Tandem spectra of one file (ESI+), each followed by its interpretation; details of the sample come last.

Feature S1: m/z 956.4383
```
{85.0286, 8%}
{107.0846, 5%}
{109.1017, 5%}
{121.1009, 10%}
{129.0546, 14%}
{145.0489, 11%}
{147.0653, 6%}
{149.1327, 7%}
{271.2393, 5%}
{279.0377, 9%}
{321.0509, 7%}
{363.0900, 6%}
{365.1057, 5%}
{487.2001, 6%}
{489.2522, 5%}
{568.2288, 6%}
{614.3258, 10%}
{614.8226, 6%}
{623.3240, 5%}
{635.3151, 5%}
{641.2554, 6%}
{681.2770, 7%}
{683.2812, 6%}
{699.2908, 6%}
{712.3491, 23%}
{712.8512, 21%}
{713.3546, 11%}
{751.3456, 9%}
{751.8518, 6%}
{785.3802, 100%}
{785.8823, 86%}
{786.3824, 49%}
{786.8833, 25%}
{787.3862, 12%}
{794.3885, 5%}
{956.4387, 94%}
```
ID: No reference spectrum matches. No confident formula. Small ions: 149.1327 C11H17+, 121.1009 C9H13+, 109.1017 C8H13+, 107.0846 C8H11+, 85.0286 C4H5O2+. RT = 5.5 min

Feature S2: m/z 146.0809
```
{67.0418, 4%}
{72.0821, 3%}
{82.0656, 100%} "C5H8N+ (CH2O2 + H2O lost)"
{83.0691, 7%}
{100.0757, 87%} "C5H10NO+ (CH2O2 lost)"
{101.0792, 3%}
{146.0812, 12%} "C6H12NO3+ precursor"
```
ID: Tentatively CN1CC(O)CC1C(=O)O (C6H11NO3, [M+H]+). (p = 0.62). RT = 0.3 min.
Chance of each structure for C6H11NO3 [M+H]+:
CN1CC(O)CC1C(=O)O 62%
O=C(O)C1CCC(O)CN1 7%
(4-hydroxy-1-methylpyrrolidin-2-yl) formate, CN1CC(O)CC1OC=O 4%
other 27%

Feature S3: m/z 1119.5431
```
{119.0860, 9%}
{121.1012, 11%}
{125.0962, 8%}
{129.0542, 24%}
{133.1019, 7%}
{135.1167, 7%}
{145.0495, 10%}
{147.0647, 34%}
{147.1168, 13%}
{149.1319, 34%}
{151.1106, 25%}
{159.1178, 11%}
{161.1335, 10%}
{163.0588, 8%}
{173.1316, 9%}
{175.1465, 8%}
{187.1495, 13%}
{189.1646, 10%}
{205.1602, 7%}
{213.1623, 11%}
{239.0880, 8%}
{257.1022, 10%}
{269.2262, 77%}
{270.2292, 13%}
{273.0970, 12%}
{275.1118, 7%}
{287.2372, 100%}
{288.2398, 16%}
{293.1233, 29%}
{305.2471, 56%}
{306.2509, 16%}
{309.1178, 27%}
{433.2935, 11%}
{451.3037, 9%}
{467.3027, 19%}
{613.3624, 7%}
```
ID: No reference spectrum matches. No confident formula. Small ions: 173.1316 C13H17+, 149.1319 C11H17+, 147.1168 C11H15+, 135.1167 C10H15+, 133.1019 C10H13+, 125.0962 C8H13O+, 121.1012 C9H13+, 119.0860 C9H11+. RT = 4.3 min

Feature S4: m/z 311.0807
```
{92.0500, 13%} "C6H6N+"
{96.0492, 2%}
{108.0438, 34%} "C6H6NO+"
{109.0457, 3%}
{113.0569, 3%}
{127.0500, 7%} "C5H7N2O2+ (C7H8N2O2S lost)"
{137.0589, 6%} "C8H9O2+ (C4H6N4O2S lost)"
{141.0544, 4%} "C7H9O3+ (C5H6N4OS lost)"
{154.0616, 15%} "C6H8N3O2+ (C6H7NO2S lost)"
{155.0667, 7%}
{155.9760, 2%}
{156.0100, 32%} "C4H4N4OS+•"
{156.0761, 100%} "C6H10N3O2+ (C6H5NO2S lost)"
{157.0457, 5%}
{157.0780, 7%}
{173.0585, 8%}
{218.0212, 6%}
{230.0793, 7%}
{245.1023, 10%} "C12H13N4O2+ (H2O2S lost)"
{311.0782, 18%} "C12H15N4O4S+ precursor"
```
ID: Likely Sulfadimethoxine, COc1cc(NS(=O)(=O)c2ccc(N)cc2)nc(OC)n1 (C12H14N4O4S, [M+H]+). (p = 0.78). RT = 4.4 min.
Chance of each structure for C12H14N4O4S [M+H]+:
Sulfadimethoxine, COc1cc(NS(=O)(=O)c2ccc(N)cc2)nc(OC)n1 78%
sulphamoprine, COc1cc(OC)nc(NS(=O)(=O)c2ccc(N)cc2)n1 9%
Sulfadoxine, COc1ncnc(NS(=O)(=O)c2ccc(N)cc2)c1OC 5%
other 8%

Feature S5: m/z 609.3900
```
{133.1010, 2%}
{180.1386, 2%}
{241.0855, 6%} "C15H13O3+"
{259.0962, 21%} "C15H15O4+"
{260.0993, 3%}
{271.0961, 33%} "C16H15O4+"
{272.0994, 6%}
{273.1117, 100%} "C16H17O4+"
{274.1155, 18%}
{275.1176, 2%}
{423.2162, 2%}
```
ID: Tentatively COc1cc(CNC(=O)CCCCC=CC(C)C)cc(-c2cc(CNC(=O)CCCCC=CC(C)C)cc(OC)c2O)c1O (C36H52N2O6, [M+H]+). (p = 0.54). RT = 7.6 min.
Chance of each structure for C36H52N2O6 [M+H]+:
COc1cc(CNC(=O)CCCCC=CC(C)C)cc(-c2cc(CNC(=O)CCCCC=CC(C)C)cc(OC)c2O)c1O 54%
COc1c(O)ccc(CNC(=O)CCCCC=CC(C)C)c1-c1c(CNC(=O)CCCCC=CC(C)C)ccc(O)c1OC 6%
COc1cc(CNC(=O)CCCCC=CC(C)C)cc(-c2c(CNC(=O)CCCCC=CC(C)C)ccc(O)c2OC)c1O 6%
COc1cc(CNC(=O)CCCCC=CC(C)C)ccc1Oc1cc(CNC(=O)CCCCC=CC(C)C)cc(OC)c1O 5%
other 29%

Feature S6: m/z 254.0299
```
{136.0207, 31%} "C7H6NS+ (C4H6O2S lost)"
{137.0262, 3%}
{166.9848, 8%}
{179.9931, 100%} "C8H6NS2+ (C3H6O2 lost)"
{180.9966, 8%}
{181.9883, 8%}
{207.9885, 14%} "C9H6NOS2+ (C2H6O lost)"
```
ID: Likely ethyl 2-(1,3-benzothiazol-2-ylsulfanyl)acetate, CCOC(=O)CSc1nc2ccccc2s1 (C11H11NO2S2, [M+H]+). (p = 0.74). RT = 6.2 min.
Chance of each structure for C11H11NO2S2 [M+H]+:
ethyl 2-(1,3-benzothiazol-2-ylsulfanyl)acetate, CCOC(=O)CSc1nc2ccccc2s1 74%
other 26%

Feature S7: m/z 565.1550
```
{295.0604, 14%} "C17H11O5+"
{307.0599, 30%} "C18H11O5+"
{325.0699, 45%} "C18H13O6+"
{326.0735, 8%}
{337.0689, 60%} "C19H13O6+"
{338.0714, 17%}
{349.0722, 30%}
{351.0886, 8%}
{355.0816, 26%} "C19H15O7+"
{361.0713, 19%}
{367.0807, 12%} "C20H15O7+ (C6H14O7 lost)"
{379.0825, 100%}
{380.0849, 25%}
{391.0796, 34%}
{397.0912, 35%} "C21H17O8+ (C5H12O6 lost)"
{398.0930, 14%}
{403.0814, 22%} "C23H15O7+ (C3H14O7 lost)"
{409.0923, 37%}
{410.0929, 10%}
{415.0822, 9%} "C24H15O7+ (C2H14O7 lost)"
{415.1076, 10%} "C14H23O14+ (C12H6 lost)"
{421.0926, 23%} "C23H17O8+ (C3H12O6 lost)"
{427.1011, 29%} "C22H19O9+ (C4H10O5 lost)"
{433.0883, 18%}
{439.1016, 21%} "C23H19O9+ (C3H10O5 lost)"
{445.0994, 19%} "C18H21O13+ (C8H8O lost)"
{451.0997, 14%} "C24H19O9+ (C2H10O5 lost)"
{457.1086, 16%}
{463.1032, 9%} "C25H19O9+ (CH10O5 lost)"
{469.1137, 27%} "C24H21O10+ (C2H8O4 lost)"
{493.1164, 16%}
{494.1198, 9%}
{511.1256, 23%} "C26H23O11+ (3 H2O lost)"
{529.1310, 13%} "C26H25O12+ (2 H2O lost)"
{530.1342, 10%}
{547.1400, 12%}
```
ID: Ion formula C26H29O14+; adduct and structure open. (p = 1.00). RT = 3.6 min

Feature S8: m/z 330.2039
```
{122.0361, 13%} "C7H6O2+•"
{137.0597, 100%} "C8H9O2+ (C10H20NNaO lost)"
{138.0634, 27%}
{210.1152, 5%}
{228.1287, 8%}
{229.1354, 5%}
{246.1379, 36%}
{247.1407, 15%}
{264.1472, 30%}
{265.1503, 14%}
{268.1408, 7%}
{309.1736, 5%}
{330.2025, 75%} "C18H29NNaO3+ precursor"
```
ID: Tentatively Dihydrocapsaicin, COc1cc(CNC(=O)CCCCCCC(C)C)ccc1O (C18H29NO3, [M+Na]+). (p = 0.59). RT = 6.4 min.
Chance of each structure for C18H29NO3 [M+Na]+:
Dihydrocapsaicin, COc1cc(CNC(=O)CCCCCCC(C)C)ccc1O 59%
n-vanillyldecanamide, CCCCCCCCCC(=O)NCc1ccc(O)c(OC)c1 13%
N-[(4-hydroxy-3-methoxyphenyl)methyl]-7-methylnonanamide, CCC(C)CCCCCC(=O)NCc1ccc(O)c(OC)c1 4%
other 24%

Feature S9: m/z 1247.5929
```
{85.0287, 7%} "C4H5O2+"
{111.0445, 13%} "C6H7O2+"
{127.0390, 6%} "C6H7O3+"
{129.0545, 43%} "C6H9O3+"
{145.0490, 19%} "C6H9O4+"
{147.0646, 100%} "C6H11O4+"
{148.0664, 4%}
{149.1321, 5%} "C11H17+"
{163.0603, 23%} "C6H11O5+"
{165.0756, 3%}
{171.0657, 4%}
{189.1645, 4%}
{215.1796, 4%} "C16H23+"
{237.0749, 10%} "C12H13O5+"
{239.0906, 23%} "C12H15O5+"
{255.0862, 21%} "C12H15O6+"
{257.1004, 19%} "C12H17O6+"
{271.2424, 25%} "C20H31+"
{272.2451, 7%}
{273.0966, 53%} "C12H17O7+"
{274.1009, 6%}
{275.1113, 18%} "C12H19O7+"
{291.1076, 6%} "C12H19O8+"
{293.1223, 70%} "C12H21O8+"
{294.1255, 9%}
{309.1179, 90%} "C12H21O9+"
{310.1208, 11%}
{325.1124, 17%} "C12H21O10+"
{381.2795, 5%} "C26H37O2+"
{399.2922, 7%}
{417.3007, 16%} "C26H41O4+"
{418.3037, 4%}
{419.1532, 6%} "C18H27O11+"
{435.1518, 4%}
{455.1756, 9%} "C18H31O13+"
{471.1711, 12%} "C18H31O14+"
```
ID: Tentatively C=CC(C)(CCC=C(C)CCC=C(C)CCC=C(C)COC1OC(COC2OC(C)C(O)C(O)C2O)C(OC2OC(C)C(OC3OC(CO)C(O)C(O)C3O)C(O)C2O)C(O)C1O)OC1OC(CO)C(O)C(O)C1OC1OC(CO)C(O)C(O)C1O or a related isomer (C56H94O30, [M+H]+). (p = 0.52). RT = 5.1 min.
Chance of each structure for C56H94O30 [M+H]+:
C=CC(C)(CCC=C(C)CCC=C(C)CCC=C(C)COC1OC(COC2OC(C)C(O)C(O)C2O)C(O)C(OC2OC(C)C(O)C(O)C2O)C1OC1OC(CO)C(O)C(O)C1O)OC1OC(CO)C(O)C(O)C1OC1OC(CO)C(O)C(O)C1O 30%
C=CC(C)(CCC=C(C)CCC=C(C)CCC=C(C)COC1OC(COC2OC(C)C(O)C(O)C2O)C(OC2OC(C)C(OC3OC(CO)C(O)C(O)C3O)C(O)C2O)C(O)C1O)OC1OC(CO)C(O)C(O)C1OC1OC(CO)C(O)C(O)C1O 23%
C=CC(C)(CCC=C(C)CCC=C(C)CCC=C(C)COC1OC(COC2OC(C)C(O)C(O)C2O)C(OC2OC(C)C(O)C(O)C2O)C(O)C1O)OC1OC(CO)C(OC2OC(CO)C(O)C(O)C2O)C(O)C1OC1OC(CO)C(O)C(O)C1O 6%
other 41%

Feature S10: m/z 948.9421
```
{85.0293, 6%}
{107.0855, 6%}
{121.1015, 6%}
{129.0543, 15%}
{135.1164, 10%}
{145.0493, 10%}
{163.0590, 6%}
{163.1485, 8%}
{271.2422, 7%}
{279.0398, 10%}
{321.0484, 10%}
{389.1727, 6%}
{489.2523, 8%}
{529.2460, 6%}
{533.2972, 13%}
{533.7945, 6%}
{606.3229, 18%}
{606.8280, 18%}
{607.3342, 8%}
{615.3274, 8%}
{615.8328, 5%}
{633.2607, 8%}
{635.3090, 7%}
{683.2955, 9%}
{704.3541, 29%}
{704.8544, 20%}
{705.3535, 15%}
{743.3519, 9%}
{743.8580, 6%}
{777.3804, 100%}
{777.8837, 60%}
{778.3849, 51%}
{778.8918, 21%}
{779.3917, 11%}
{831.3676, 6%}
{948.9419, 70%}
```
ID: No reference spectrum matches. No confident formula. Small ions: 163.1485 C12H19+, 135.1164 C10H15+, 121.1015 C9H13+, 107.0855 C8H11+, 85.0293 C4H5O2+. RT = 5.8 min

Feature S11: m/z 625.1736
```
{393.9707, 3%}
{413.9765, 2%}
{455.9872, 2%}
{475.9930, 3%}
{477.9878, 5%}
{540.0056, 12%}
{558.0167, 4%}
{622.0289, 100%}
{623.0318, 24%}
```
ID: Ion formula C28H33O16+; adduct and structure open. Some main peaks are unassigned, so the spectrum may be mixed. RT = 4.2 min

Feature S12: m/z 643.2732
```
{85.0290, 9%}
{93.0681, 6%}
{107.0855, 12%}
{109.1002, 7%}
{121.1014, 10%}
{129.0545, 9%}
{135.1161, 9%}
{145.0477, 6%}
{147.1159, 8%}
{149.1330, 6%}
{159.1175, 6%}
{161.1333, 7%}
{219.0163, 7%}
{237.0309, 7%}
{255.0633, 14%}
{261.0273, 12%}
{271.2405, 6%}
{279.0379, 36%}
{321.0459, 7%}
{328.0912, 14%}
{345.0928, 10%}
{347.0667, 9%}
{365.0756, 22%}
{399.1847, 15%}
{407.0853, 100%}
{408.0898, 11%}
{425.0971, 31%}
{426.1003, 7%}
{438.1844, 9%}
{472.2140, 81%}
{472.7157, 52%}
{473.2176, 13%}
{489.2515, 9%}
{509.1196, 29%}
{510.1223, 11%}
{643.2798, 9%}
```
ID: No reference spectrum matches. No confident formula. Small ions: 161.1333 C12H17+, 159.1175 C12H15+, 149.1330 C11H17+, 147.1159 C11H15+, 135.1161 C10H15+, 121.1014 C9H13+, 109.1002 C8H13+, 107.0855 C8H11+, 85.0290 C4H5O2+. RT = 5.0 min

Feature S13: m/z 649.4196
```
{330.2038, 63%} "C18H29NNaO3+"
{331.2074, 13%}
{342.2037, 100%} "C19H29NNaO3+"
{343.2071, 24%}
{344.2116, 3%}
```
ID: Ion C37H58N2NaO6+, likely [M+Na]+ of C37H58N2O6; structure open. Another ion of the same compound would help confirm this. (p = 0.78). RT = 6.5 min

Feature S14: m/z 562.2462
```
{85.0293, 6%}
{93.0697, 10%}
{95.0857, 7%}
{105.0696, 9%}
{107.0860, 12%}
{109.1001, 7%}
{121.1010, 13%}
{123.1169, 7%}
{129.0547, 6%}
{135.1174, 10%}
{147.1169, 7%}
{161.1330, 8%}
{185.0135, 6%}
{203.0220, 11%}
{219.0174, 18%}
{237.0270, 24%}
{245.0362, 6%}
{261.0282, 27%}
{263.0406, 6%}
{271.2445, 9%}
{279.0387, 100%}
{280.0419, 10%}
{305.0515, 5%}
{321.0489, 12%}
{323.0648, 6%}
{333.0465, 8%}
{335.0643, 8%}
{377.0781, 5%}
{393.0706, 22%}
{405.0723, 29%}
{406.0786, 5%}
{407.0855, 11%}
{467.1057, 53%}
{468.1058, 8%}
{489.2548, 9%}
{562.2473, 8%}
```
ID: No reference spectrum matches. No confident formula. Small ions: 161.1330 C12H17+, 147.1169 C11H15+, 135.1174 C10H15+, 129.0547 C6H9O3+, 123.1169 C9H15+, 121.1010 C9H13+, 107.0860 C8H11+, 105.0696 C8H9+, 95.0857 C7H11+, 93.0697 C7H9+, 85.0293 C4H5O2+. RT = 5.1 min

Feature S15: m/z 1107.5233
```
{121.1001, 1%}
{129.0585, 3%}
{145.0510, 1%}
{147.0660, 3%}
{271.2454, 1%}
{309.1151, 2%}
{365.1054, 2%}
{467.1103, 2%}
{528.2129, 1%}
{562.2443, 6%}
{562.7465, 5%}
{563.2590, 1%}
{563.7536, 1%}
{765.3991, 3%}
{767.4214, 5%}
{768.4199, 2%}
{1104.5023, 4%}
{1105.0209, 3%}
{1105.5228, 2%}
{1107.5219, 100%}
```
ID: Best ion formula, uncertain: C50H84NaO25+. RT = 5.1 min

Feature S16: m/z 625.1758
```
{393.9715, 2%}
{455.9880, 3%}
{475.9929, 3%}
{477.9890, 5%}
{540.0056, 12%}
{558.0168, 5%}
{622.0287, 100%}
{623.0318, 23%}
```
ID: Ion formula C28H33O16+; adduct and structure open. Some main peaks are unassigned, so the spectrum may be mixed. RT = 3.6 min

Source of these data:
Source given for the study: food metagenome
Mass spectrometer: maXis
Material: food and beverage
Extract: ethanol
Method: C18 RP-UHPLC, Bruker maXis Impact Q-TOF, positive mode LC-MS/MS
Title: Global Foodomics dataset 3500
Keywords: food
